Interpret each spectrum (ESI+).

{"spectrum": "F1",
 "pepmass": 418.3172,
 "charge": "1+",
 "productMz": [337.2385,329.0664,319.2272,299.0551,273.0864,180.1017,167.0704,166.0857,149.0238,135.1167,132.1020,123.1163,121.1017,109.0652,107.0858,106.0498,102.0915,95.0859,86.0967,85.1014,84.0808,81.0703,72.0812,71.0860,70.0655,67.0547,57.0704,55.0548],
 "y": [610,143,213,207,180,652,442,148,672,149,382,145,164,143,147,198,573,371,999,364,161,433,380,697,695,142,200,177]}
Candidate ion formulas, none certain: C22H44NO6+ 0.67. Fragments with one fitting formula: 95.0859 C7H11+, 86.0967 C5H12N+, 85.1014 C6H13+, 81.0703 C6H9+, 72.0812 C4H10N+, 71.0860 C5H11+, 70.0655 C4H8N+, 57.0704 C4H9+. Retention 3.4 min.

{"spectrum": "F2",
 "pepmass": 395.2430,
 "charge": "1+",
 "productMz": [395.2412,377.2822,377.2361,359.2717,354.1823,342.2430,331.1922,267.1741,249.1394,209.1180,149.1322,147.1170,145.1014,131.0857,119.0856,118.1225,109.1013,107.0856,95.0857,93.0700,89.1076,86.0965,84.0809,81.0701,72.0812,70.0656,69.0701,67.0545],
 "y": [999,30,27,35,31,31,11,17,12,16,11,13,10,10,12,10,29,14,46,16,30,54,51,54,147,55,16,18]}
Candidate ion formulas, none certain: C23H31N4O2+ 0.36. Fragments with one fitting formula: 109.1013 C8H13+, 95.0857 C7H11+, 89.1076 C4H13N2+, 86.0965 C5H12N+, 84.0809 C5H10N+, 81.0701 C6H9+, 72.0812 C4H10N+, 70.0656 C4H8N+. Retention 3.4 min.

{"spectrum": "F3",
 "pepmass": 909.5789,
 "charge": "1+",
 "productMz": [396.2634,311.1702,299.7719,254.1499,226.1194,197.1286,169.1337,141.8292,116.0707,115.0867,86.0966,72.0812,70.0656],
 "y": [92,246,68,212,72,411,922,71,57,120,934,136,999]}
Fragments with one fitting formula: 116.0707 C5H10NO2+, 115.0867 C5H11N2O+, 86.0966 C5H12N+, 72.0812 C4H10N+, 70.0656 C4H8N+. Retention 3.4 min.

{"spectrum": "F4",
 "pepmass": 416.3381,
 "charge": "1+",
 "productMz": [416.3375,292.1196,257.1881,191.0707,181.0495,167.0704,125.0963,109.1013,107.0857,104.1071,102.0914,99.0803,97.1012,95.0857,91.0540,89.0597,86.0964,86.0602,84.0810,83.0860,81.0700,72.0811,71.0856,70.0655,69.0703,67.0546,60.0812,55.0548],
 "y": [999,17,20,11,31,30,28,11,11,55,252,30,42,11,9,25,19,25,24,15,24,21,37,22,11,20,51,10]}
Ion formula probably C23H46NO5+. Retention 3.4 min.

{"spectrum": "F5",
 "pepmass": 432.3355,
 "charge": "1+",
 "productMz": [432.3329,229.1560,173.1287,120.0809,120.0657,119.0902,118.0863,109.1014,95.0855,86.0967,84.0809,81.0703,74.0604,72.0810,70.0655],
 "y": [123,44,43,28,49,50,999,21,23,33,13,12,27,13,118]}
Fragments with one fitting formula: 118.0863 C5H12NO2+, 70.0655 C4H8N+. Retention 3.4 min.

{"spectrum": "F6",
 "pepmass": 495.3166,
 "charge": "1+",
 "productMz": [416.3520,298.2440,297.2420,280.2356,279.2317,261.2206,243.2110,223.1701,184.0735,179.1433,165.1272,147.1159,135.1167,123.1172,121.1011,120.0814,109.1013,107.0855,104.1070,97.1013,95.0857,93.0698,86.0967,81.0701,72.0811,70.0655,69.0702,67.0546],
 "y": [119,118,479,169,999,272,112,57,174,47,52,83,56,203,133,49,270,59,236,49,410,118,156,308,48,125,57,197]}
Fragments with one fitting formula: 123.1172 C9H15+, 121.1011 C9H13+, 109.1013 C8H13+, 104.1070 C5H14NO+, 95.0857 C7H11+, 86.0967 C5H12N+, 81.0701 C6H9+, 67.0546 C5H7+. Retention 3.4 min.

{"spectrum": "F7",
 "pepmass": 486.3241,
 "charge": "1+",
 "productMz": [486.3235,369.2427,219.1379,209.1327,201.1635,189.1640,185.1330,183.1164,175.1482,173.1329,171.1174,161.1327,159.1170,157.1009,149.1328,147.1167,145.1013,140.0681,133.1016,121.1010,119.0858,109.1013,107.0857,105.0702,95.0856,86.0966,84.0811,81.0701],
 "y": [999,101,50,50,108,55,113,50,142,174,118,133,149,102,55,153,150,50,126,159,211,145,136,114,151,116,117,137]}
Candidate ion formulas, none certain: C26H48NO5S+ 0.50; C29H44NO5+ 0.14. Assuming C26H48NO5S+: fragments: 173.1329 C13H17+, 121.1010 C9H13+, 119.0858 C9H11+. Retention 3.4 min.

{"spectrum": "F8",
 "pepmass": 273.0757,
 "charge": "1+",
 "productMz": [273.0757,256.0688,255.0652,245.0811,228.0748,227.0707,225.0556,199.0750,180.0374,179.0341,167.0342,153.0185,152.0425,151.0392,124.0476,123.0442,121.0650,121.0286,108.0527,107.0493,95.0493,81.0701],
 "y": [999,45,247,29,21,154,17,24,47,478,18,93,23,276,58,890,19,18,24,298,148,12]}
Tentatively BIDD:ER0071, O=C1c2c(O)cc(O)cc2OCC1c1ccc(O)cc1 (C15H12O5, [M+H]+). Class: Isoflavonoids. Retention 3.5 min.
Ranked candidates for C15H12O5 [M+H]+: BIDD:ER0071, O=C1c2c(O)cc(O)cc2OCC1c1ccc(O)cc1 0.53 | 6-Hydroxydihydrodaidzein, O=C1c2cc(O)c(O)cc2OCC1c1ccc(O)cc1 0.18 | 8-Hydroxydihydrodaidzein, O=C1c2ccc(O)c(O)c2OCC1c1ccc(O)cc1 0.05 | 7,8-dihydroxy-3-(4-hydroxyphenyl)-3,4-dihydrochromen-2-one, O=C1Oc2c(ccc(O)c2O)CC1c1ccc(O)cc1 0.04 | something else 0.20

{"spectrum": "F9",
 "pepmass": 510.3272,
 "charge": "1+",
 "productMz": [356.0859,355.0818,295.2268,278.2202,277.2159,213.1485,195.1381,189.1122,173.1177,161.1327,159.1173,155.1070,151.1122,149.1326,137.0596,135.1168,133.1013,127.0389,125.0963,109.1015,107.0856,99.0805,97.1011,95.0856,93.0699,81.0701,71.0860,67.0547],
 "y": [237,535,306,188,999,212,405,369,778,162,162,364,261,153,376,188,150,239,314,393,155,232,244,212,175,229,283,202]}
Peaks explained: 277.2159 C18H29O2+, 195.1381 C12H19O2+, 189.1122 C9H17O4+, 173.1177 C9H17O3+, 137.0596 C8H9O2+, 109.1015 C8H13+. Likely formula C24H44O10 ([M+NH4]+, ion C24H48NO10+). Retention 3.5 min.

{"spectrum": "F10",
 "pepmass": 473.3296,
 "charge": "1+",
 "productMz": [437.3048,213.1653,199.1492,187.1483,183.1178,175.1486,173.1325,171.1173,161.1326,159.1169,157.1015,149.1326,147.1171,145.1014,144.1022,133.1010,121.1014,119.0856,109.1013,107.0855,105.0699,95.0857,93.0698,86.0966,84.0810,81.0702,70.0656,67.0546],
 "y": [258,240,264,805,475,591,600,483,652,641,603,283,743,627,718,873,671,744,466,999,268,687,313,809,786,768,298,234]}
Fragments with one fitting formula: 147.1171 C11H15+, 144.1022 C7H14NO2+, 133.1010 C10H13+, 119.0856 C9H11+, 107.0855 C8H11+, 86.0966 C5H12N+, 84.0810 C5H10N+, 81.0702 C6H9+. Retention 3.5 min.

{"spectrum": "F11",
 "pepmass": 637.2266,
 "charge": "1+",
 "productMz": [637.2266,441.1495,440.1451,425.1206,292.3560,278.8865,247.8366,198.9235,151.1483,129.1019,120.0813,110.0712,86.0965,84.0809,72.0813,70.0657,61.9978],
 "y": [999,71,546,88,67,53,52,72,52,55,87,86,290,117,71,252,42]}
Fragments with one fitting formula: 151.1483 C11H19+, 120.0813 C8H10N+, 110.0712 C5H8N3+, 86.0965 C5H12N+, 84.0809 C5H10N+, 72.0813 C4H10N+, 70.0657 C4H8N+. Retention 3.5 min.

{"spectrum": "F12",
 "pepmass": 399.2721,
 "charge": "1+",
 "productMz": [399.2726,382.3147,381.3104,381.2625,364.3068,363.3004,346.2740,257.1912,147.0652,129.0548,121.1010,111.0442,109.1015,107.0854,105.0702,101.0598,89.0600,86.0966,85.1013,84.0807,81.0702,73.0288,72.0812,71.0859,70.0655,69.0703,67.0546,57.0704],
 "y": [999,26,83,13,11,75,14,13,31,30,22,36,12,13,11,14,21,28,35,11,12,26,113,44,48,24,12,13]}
Precursor loses H2O to 381.2625. Fragments with one fitting formula: 121.1010 C9H13+, 86.0966 C5H12N+, 85.1013 C6H13+, 73.0288 C3H5O2+, 72.0812 C4H10N+, 71.0859 C5H11+, 70.0655 C4H8N+, 69.0703 C5H9+. Retention 3.5 min.

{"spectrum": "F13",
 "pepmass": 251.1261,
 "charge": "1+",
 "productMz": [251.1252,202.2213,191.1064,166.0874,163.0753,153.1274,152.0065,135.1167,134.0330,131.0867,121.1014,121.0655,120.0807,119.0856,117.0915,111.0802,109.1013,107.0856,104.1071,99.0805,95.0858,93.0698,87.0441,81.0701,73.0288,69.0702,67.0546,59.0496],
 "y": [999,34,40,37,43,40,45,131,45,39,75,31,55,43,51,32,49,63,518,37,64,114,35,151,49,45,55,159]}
Fragments with one fitting formula: 135.1167 C10H15+, 121.1014 C9H13+, 107.0856 C8H11+, 104.1071 C5H14NO+, 95.0858 C7H11+, 93.0698 C7H9+, 81.0701 C6H9+, 59.0496 C3H7O+. Retention 3.5 min.

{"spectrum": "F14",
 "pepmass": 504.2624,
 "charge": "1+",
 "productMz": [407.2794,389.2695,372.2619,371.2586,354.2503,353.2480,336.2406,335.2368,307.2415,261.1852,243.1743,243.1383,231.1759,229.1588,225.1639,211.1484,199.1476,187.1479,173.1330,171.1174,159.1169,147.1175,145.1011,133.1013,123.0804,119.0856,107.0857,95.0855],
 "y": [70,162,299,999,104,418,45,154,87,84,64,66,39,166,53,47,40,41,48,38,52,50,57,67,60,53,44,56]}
Fragments: 307.2415 C23H31+, 261.1852 C17H25O2+, 229.1588 C16H21O+. The ion is C24H42NO8S+. Retention 3.5 min.

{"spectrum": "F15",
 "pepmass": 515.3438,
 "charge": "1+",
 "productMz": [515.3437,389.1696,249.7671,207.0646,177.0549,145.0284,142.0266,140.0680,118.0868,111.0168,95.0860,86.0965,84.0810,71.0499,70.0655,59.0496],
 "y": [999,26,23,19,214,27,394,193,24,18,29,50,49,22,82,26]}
Fragments with one fitting formula: 118.0868 C5H12NO2+, 95.0860 C7H11+, 86.0965 C5H12N+, 84.0810 C5H10N+, 71.0499 C4H7O+, 70.0655 C4H8N+, 59.0496 C3H7O+. Retention 3.5 min.

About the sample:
Source: Mus musculus
Mass spectrometer: QExactive
Sample metadata: material: feces; strain: DBA/2J; time: 1 week
Study: Mouse Paroxetine administration
